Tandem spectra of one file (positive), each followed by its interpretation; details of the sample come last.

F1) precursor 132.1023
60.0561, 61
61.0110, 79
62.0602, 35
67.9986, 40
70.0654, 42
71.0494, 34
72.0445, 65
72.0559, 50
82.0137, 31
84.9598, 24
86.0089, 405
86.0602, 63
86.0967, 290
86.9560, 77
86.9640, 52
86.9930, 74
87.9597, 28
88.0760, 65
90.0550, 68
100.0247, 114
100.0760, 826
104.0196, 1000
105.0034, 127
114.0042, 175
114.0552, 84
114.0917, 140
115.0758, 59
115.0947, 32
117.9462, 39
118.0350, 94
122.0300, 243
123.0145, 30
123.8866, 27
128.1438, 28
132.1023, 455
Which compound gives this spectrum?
Likely formula C6H13NO2 ([M+H]+, ion C6H14NO2+). It comes off at 248 s.

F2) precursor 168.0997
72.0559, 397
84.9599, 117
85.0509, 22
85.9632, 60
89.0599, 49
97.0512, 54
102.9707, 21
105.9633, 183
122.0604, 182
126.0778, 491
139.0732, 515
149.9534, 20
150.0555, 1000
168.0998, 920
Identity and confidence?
Best ion formula, uncertain: C5H10N7+. This spectrum alone may not be enough to confirm it. It comes off at 249 s.

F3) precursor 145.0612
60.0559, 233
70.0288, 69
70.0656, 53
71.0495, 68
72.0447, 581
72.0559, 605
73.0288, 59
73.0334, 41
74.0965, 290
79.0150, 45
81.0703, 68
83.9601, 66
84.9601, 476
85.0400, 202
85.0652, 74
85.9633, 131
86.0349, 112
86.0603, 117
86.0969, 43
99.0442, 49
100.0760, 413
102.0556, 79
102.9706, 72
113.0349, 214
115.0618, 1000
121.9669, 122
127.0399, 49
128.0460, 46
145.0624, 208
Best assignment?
Best ion formula, uncertain: C5H9N2O3+. It comes off at 250 s.

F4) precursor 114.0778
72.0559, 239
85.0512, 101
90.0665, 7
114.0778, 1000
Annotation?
Likely formula C3H7N5 ([M+H]+, ion C3H8N5+). Confidence 0.80. It comes off at 251 s.

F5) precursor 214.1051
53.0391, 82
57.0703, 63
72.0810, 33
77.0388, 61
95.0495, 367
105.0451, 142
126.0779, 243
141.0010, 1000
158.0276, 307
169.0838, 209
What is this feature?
Precursor loses CH3NO to 169.0838. Small ions: 105.0451 C6H5N2+, 57.0703 C4H9+. It comes off at 252 s.

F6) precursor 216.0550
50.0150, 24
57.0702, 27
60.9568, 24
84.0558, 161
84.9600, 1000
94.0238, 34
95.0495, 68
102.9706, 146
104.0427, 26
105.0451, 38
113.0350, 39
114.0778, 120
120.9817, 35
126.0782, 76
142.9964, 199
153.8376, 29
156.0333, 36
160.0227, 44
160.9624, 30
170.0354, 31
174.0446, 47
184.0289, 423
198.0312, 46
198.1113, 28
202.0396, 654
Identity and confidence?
Precursor loses CH4O to 184.0289. Small ions: 95.0495 C6H7O+, 84.0558 C3H6N3+. It comes off at 252 s.

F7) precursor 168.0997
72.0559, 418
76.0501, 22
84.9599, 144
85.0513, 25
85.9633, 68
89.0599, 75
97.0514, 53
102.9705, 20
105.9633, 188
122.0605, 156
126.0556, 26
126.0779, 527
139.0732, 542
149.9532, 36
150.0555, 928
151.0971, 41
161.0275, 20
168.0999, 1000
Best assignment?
Best ion formula, uncertain: C5H10N7+. This spectrum alone may not be enough to confirm it. Confidence 0.82. It comes off at 253 s.

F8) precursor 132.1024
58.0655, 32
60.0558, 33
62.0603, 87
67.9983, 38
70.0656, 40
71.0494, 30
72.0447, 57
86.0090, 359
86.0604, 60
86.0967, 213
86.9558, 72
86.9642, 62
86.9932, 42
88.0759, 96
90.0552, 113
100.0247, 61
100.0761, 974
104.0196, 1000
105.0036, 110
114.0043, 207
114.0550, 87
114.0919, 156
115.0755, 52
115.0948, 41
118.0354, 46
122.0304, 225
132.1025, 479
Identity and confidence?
Likely formula C6H13NO2 ([M+H]+, ion C6H14NO2+). It comes off at 254 s.

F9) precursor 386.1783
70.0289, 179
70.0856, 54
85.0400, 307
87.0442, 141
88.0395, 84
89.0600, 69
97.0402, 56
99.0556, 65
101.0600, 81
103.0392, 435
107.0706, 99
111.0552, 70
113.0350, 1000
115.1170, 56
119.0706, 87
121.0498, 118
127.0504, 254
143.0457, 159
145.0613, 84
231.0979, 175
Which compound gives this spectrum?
Best ion formula, uncertain: C13H28N3O10+. Confidence 0.55. It comes off at 255 s.
Assigned peaks: 70.0289 C3H4NO+ | 85.0400 C3H5N2O+ | 87.0442 C4H7O2+ | 88.0395 C3H6NO2+ | 89.0600 C4H9O2+ | 97.0402 C4H5N2O+ | 99.0556 C4H7N2O+ | 101.0600 C5H9O2+ | 103.0392 C4H7O3+ | 107.0706 C4H11O3+ | 111.0552 C5H7N2O+ | 113.0350 C4H5N2O2+ | 119.0706 C5H11O3+ | 121.0498 C4H9O4+ | 127.0504 C5H7N2O2+ | 143.0457 C5H7N2O3+ | 145.0613 C5H9N2O3+

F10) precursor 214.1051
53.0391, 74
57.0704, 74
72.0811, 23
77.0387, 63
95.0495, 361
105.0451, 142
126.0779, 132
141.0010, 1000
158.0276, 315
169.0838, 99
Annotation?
Small ions: 105.0451 C6H5N2+, 57.0704 C4H9+. It comes off at 255 s.

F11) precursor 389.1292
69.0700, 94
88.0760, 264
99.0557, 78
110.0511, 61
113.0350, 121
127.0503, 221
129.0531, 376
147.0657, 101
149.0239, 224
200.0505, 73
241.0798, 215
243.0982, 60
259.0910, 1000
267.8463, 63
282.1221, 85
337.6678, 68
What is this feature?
Small ions: 147.0657 C6H11O4+, 127.0503 C5H7N2O2+, 113.0350 C4H5N2O2+, 99.0557 C4H7N2O+, 88.0760 C4H10NO+, 69.0700 C5H9+. It comes off at 255 s.

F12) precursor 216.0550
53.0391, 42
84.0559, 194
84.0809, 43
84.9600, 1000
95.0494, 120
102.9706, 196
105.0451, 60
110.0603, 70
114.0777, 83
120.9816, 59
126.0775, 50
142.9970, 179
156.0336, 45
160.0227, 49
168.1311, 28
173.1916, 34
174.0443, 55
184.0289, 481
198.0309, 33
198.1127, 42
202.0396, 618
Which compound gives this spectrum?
Reads as calcium adduct ion (CaC7H14NO4+). Confidence 0.68. It comes off at 256 s.

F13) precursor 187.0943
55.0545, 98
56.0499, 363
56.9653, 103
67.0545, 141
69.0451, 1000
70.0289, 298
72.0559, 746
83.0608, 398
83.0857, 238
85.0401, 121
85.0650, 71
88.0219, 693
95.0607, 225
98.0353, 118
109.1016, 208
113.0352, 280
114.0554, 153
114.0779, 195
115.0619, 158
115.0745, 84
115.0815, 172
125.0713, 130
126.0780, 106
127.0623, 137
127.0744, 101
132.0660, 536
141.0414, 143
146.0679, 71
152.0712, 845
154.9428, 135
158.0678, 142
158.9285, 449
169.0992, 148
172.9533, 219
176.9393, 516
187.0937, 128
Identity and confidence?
Small ions: 132.0660 C5H10NO3+, 125.0713 C6H9N2O+, 114.0554 C5H8NO2+, 113.0352 C4H5N2O2+, 98.0353 C3H4N3O+, 95.0607 C5H7N2+, 83.0608 C4H7N2+, 72.0559 C2H6N3+, 69.0451 C3H5N2+, 56.0499 C3H6N+. It comes off at 256 s.

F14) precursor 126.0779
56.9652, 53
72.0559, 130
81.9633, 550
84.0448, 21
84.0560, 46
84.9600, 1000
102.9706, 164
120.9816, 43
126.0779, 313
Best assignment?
Likely formula C4H7N5 ([M+H]+, ion C4H8N5+). Much of the strong signal is not assigned to this ion. It comes off at 257 s.

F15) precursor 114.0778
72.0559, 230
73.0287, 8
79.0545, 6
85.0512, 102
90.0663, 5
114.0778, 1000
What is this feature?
Likely formula C3H7N5 ([M+H]+, ion C3H8N5+). Confidence 0.80. It comes off at 259 s.

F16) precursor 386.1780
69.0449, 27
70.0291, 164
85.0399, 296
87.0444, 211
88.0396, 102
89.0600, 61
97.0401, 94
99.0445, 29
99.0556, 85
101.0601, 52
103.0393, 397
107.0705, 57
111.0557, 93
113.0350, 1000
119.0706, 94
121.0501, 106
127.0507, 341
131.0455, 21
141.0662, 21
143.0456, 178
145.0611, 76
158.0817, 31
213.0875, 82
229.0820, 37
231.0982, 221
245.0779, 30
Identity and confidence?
Best ion formula, uncertain: C13H28N3O10+. Confidence 0.55. It comes off at 259 s.
Assigned peaks: 70.0291 C3H4NO+ | 85.0399 C3H5N2O+ | 87.0444 C4H7O2+ | 88.0396 C3H6NO2+ | 89.0600 C4H9O2+ | 97.0401 C4H5N2O+ | 99.0556 C4H7N2O+ | 101.0601 C5H9O2+ | 103.0393 C4H7O3+ | 107.0705 C4H11O3+ | 111.0557 C5H7N2O+ | 113.0350 C4H5N2O2+ | 119.0706 C5H11O3+ | 121.0501 C4H9O4+ | 127.0507 C5H7N2O2+ | 143.0456 C5H7N2O3+ | 145.0611 C5H9N2O3+

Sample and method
MS platform: Q Exactive
Preparation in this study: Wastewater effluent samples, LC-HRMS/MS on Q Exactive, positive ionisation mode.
Sample: material: wastewater effluent; method: positive mode LC-MS/MS Q Exactive
Dataset: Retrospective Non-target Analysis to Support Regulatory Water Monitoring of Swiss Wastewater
